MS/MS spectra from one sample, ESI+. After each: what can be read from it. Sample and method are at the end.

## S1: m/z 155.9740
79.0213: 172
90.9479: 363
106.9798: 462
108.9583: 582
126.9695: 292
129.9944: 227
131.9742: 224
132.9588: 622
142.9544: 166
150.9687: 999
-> Reads as inorganic or metal-containing ion. (p = 0.80). tR 862 s.

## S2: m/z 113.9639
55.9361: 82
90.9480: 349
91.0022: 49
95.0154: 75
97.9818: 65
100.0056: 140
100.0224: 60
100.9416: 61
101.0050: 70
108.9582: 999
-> Reads as inorganic or metal-containing ion. (p = 0.80). tR 862 s.

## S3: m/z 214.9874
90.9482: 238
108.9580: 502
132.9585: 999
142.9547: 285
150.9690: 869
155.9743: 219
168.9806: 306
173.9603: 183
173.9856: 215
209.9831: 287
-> Reads as inorganic or metal-containing ion. (p = 0.80). tR 864 s.

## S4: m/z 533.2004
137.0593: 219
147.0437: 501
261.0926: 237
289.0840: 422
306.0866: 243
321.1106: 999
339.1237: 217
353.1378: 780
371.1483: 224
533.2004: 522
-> Composition C27H33O11+; not identified further. tR 865 s.

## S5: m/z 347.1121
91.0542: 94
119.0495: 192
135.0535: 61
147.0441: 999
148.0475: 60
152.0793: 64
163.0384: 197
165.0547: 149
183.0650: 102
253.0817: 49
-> Best ion formula, uncertain: C18H19O7+. (p = 0.86). tR 866 s.
Peak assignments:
- 183.0650: C9H11O4+
- 165.0547: C9H9O3+
- 163.0384: C9H7O3+
- 147.0441: C9H7O2+
- 119.0495: C8H7O+
- 91.0542: C7H7+

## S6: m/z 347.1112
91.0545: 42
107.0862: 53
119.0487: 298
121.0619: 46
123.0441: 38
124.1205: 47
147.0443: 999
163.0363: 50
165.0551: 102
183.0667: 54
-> Best ion formula, uncertain: C18H19O7+. (p = 0.86). tR 869 s.
Peak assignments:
- 165.0551: C9H9O3+
- 147.0443: C9H7O2+
- 119.0487: C8H7O+
- 107.0862: C8H11+
- 91.0545: C7H7+

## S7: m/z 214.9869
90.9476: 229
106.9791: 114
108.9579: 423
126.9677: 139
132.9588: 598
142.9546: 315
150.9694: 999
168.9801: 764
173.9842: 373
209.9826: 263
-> Reads as inorganic or metal-containing ion. (p = 0.80). tR 869 s.

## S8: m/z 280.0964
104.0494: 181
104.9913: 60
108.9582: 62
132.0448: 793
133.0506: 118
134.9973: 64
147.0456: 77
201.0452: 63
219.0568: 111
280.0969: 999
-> C17H14NO3+; most likely C17H13NO3 as [M+H]+. No structure assigned. A better scan would help confirm this. (p = 0.74). tR 869 s.
Peak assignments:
- 280.0969: C17H14NO3+ precursor
- 132.0448: C8H6NO+
- 104.0494: C7H6N+
Structure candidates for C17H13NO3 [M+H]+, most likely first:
- 5-phenacyloxy-2H-isoquinolin-1-one, O=C(COc1cccc2c(=O)[nH]ccc12)c1ccccc1, p=15%
- something else, p=85%

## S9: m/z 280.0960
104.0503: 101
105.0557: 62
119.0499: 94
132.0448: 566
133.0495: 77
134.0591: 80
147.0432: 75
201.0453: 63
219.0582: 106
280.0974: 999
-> C17H14NO3+; most likely C17H13NO3 as [M+H]+. No structure assigned. (p = 0.79). tR 870 s.
Peak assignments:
- 280.0974: C17H14NO3+ precursor
- 147.0432: C9H7O2+
- 132.0448: C8H6NO+
- 119.0499: C8H7O+
- 104.0503: C7H6N+
Structure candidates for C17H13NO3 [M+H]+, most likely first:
- 5-phenacyloxy-2H-isoquinolin-1-one, O=C(COc1cccc2c(=O)[nH]ccc12)c1ccccc1, p=21%
- something else, p=79%

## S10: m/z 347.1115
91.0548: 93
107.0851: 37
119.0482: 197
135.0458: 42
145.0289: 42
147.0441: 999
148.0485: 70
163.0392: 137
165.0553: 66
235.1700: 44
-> Best ion formula, uncertain: C18H19O7+. (p = 0.86). tR 870 s.
Peak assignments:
- 165.0553: C9H9O3+
- 163.0392: C9H7O3+
- 147.0441: C9H7O2+
- 145.0289: C9H5O2+
- 119.0482: C8H7O+
- 91.0548: C7H7+

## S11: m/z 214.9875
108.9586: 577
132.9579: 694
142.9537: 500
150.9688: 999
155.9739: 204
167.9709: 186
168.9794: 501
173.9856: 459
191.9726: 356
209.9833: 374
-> Reads as inorganic or metal-containing ion. (p = 0.80). tR 870 s.

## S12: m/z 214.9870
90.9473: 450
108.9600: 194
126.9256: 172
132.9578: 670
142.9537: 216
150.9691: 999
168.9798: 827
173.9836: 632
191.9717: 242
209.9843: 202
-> Reads as inorganic or metal-containing ion. (p = 0.80). tR 871 s.

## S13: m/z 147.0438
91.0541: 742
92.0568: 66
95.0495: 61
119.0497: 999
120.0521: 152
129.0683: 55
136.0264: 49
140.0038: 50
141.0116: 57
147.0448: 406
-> Composition C9H7O2+; not identified further. A better scan would help confirm this. (p = 0.98). tR 873 s.
Peak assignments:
- 147.0448: C9H7O2+ precursor
- 119.0497: C8H7O+
- 91.0541: C7H7+

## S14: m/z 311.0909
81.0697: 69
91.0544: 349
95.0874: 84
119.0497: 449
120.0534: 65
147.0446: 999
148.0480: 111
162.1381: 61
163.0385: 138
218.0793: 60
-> C18H15O5+; most likely C18H14O5 as [M+H]+. No structure assigned. (p = 0.77). tR 873 s.
Peak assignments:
- 163.0385: C9H7O3+
- 147.0446: C9H7O2+
- 119.0497: C8H7O+
- 91.0544: C7H7+
- 81.0697: C6H9+

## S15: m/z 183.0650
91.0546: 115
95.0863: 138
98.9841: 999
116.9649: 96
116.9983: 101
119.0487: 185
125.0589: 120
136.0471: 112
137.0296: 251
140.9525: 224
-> Best ion formula, uncertain: C9H11O4+. Much of the strong signal is not assigned to this ion. tR 874 s.

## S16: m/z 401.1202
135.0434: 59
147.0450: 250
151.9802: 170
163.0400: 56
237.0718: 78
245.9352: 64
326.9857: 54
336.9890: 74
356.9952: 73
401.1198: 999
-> No annotation. tR 875 s.

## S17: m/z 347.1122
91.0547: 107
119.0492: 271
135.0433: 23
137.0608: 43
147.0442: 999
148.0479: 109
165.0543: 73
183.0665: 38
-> Best ion formula, uncertain: C18H19O7+. Class: Cinnamic acids and derivatives. (p = 0.86). tR 875 s.
Peak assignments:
- 165.0543: C9H9O3+
- 147.0442: C9H7O2+
- 119.0492: C8H7O+
- 91.0547: C7H7+

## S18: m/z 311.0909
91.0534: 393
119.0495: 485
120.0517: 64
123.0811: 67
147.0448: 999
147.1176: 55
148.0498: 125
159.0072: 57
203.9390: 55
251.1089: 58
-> Composition C18H15O5+; not identified further. A better scan would help confirm this. (p = 0.96). tR 875 s.
Peak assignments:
- 147.0448: C9H7O2+
- 119.0495: C8H7O+
- 91.0534: C7H7+

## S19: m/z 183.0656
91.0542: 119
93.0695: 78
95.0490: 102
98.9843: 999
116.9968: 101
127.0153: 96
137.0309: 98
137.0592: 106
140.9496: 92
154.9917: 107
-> By mass alone: 95.0490 C6H7O+, 93.0695 C7H9+, 91.0542 C7H7+. tR 875 s.

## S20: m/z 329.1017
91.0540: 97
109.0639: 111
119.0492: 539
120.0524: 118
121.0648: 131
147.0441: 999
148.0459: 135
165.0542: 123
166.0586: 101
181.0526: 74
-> Best ion formula, uncertain: C18H17O6+. (p = 0.54). tR 876 s.
Peak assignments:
- 165.0542: C9H9O3+
- 147.0441: C9H7O2+
- 121.0648: C8H9O+
- 119.0492: C8H7O+
- 109.0639: C7H9O+
- 91.0540: C7H7+

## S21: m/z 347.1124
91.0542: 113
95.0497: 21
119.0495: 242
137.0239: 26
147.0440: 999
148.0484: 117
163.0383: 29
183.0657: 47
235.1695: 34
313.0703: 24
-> Best ion formula, uncertain: C18H19O7+. Class: Cinnamic acids and derivatives. (p = 0.86). tR 877 s.
Peak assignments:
- 183.0657: C9H11O4+
- 147.0440: C9H7O2+
- 119.0495: C8H7O+
- 91.0542: C7H7+

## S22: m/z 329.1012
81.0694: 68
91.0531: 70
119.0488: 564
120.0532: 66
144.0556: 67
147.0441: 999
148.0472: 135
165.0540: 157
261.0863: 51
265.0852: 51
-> Best ion formula, uncertain: C18H17O6+. (p = 0.77). tR 877 s.
Peak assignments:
- 265.0852: C17H13O3+
- 165.0540: C9H9O3+
- 147.0441: C9H7O2+
- 119.0488: C8H7O+
- 81.0694: C6H9+

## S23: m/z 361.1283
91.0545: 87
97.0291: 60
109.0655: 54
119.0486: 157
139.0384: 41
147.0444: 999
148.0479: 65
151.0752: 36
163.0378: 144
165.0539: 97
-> C19H21O7+; most likely C19H20O7 as [M+H]+. No structure assigned. (p = 0.71). tR 877 s.
Peak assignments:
- 165.0539: C9H9O3+
- 147.0444: C9H7O2+
- 139.0384: C7H7O3+
- 119.0486: C8H7O+
- 109.0655: C7H9O+
- 97.0291: C5H5O2+
- 91.0545: C7H7+

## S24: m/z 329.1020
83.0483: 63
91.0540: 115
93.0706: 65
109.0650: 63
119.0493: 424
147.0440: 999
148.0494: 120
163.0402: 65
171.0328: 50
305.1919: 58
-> Best ion formula, uncertain: C18H17O6+. A better scan would help confirm this. (p = 0.76). tR 878 s.
Peak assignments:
- 147.0440: C9H7O2+
- 119.0493: C8H7O+
- 109.0650: C7H9O+
- 93.0706: C7H9+
- 91.0540: C7H7+
- 83.0483: C5H7O+

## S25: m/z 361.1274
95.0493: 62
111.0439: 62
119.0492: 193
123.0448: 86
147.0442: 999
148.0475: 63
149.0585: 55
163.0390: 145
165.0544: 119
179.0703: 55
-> C19H21O7+; most likely C19H20O7 as [M+H]+. No structure assigned. Class: Cinnamic acids and derivatives. (p = 0.71). tR 878 s.
Peak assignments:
- 179.0703: C10H11O3+
- 165.0544: C9H9O3+
- 163.0390: C9H7O3+
- 147.0442: C9H7O2+
- 123.0448: C7H7O2+
- 119.0492: C8H7O+
- 111.0439: C6H7O2+
- 95.0493: C6H7O+

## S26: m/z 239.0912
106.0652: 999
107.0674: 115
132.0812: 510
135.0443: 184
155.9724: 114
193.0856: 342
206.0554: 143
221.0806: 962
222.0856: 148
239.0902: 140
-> Best ion formula, uncertain: C12H15O5+. Much of the strong signal is not assigned to this ion. tR 879 s.

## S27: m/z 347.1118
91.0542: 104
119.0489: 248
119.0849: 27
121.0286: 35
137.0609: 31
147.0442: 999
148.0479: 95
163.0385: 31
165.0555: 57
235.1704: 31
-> Best ion formula, uncertain: C18H19O7+. (p = 0.86). tR 879 s.
Peak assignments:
- 165.0555: C9H9O3+
- 147.0442: C9H7O2+
- 119.0489: C8H7O+
- 91.0542: C7H7+

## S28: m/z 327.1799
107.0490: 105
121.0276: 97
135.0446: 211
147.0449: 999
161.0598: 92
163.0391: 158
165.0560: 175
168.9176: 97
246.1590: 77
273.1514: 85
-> By mass alone: 107.0490 C7H7O+. tR 879 s.

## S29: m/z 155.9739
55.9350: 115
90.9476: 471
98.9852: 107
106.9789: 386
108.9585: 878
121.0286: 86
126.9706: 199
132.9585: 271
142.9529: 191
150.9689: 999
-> Reads as inorganic or metal-containing ion. (p = 0.80). tR 880 s.

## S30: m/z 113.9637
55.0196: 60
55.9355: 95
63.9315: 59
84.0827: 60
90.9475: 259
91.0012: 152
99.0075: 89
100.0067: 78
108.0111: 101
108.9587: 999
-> Reads as inorganic or metal-containing ion. (p = 0.80). tR 880 s.

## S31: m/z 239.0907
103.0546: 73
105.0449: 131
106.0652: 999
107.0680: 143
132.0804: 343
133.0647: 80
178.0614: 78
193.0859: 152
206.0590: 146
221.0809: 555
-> Best ion formula, uncertain: C12H15O5+. Much of the strong signal is not assigned to this ion. tR 880 s.

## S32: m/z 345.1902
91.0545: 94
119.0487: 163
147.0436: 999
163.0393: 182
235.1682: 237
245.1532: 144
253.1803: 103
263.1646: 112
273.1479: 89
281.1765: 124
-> Precursor loses CH2O2 + H2O to 281.1765. By mass alone: 91.0545 C7H7+. tR 880 s.

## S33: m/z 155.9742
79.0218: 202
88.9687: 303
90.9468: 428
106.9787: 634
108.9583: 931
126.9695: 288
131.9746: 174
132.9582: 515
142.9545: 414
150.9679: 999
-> Reads as inorganic or metal-containing ion. (p = 0.80). tR 881 s.

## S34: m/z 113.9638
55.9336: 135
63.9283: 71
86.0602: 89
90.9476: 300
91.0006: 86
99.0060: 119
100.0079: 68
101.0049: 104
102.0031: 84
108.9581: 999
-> Reads as inorganic or metal-containing ion. (p = 0.80). tR 881 s.

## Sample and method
Organism or sample type: Stereospermum acuminatissimum
Study design: Dereplication of iridoid-type compounds in an extract of Stereospermum acuminatissimum using GNPS molecular networking.
Study: extraction of irridoids from stereospermum genus.
Tags: iridoids
